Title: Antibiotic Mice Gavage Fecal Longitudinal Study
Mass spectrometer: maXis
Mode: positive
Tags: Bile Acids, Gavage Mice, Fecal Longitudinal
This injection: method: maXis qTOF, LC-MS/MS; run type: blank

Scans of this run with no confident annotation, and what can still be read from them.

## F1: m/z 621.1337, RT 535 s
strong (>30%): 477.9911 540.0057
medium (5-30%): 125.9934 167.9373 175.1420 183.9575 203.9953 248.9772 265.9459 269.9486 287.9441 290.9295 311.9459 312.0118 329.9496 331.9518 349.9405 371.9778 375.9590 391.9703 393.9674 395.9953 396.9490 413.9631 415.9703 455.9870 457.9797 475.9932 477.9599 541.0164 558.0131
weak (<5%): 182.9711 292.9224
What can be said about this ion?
Likely inorganic or metal-containing ion.

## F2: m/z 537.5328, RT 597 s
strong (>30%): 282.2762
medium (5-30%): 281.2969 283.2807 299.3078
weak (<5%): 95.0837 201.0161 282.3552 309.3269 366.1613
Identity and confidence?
Best ion formula, uncertain: C34H69N2O2+. This scan alone may not settle the call. Much of the strong signal is not assigned to this ion.

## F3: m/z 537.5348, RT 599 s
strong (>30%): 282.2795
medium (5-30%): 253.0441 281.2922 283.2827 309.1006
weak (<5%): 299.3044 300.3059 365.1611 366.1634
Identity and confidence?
Tentatively N-[2-(hexadecanoylamino)ethyl]hexadecanamide, CCCCCCCCCCCCCCCC(=O)NCCNC(=O)CCCCCCCCCCCCCCC or a related isomer (C34H68N2O2, [M+H]+). This scan alone may not settle the call.
Ranked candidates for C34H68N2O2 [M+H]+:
N-[2-(hexadecanoylamino)ethyl]hexadecanamide, CCCCCCCCCCCCCCCC(=O)NCCNC(=O)CCCCCCCCCCCCCCC 0.59
not listed 0.41

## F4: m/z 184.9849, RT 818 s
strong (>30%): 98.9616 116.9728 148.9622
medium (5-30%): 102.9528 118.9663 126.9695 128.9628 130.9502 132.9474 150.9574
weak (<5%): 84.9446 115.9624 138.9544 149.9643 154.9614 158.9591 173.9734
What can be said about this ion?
Likely inorganic or metal-containing ion.

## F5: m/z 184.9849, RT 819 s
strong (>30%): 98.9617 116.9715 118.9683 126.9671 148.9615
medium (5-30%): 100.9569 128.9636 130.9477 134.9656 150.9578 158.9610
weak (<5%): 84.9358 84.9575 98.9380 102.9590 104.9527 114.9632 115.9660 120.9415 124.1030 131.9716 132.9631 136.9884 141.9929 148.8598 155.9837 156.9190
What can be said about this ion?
Likely inorganic or metal-containing ion.
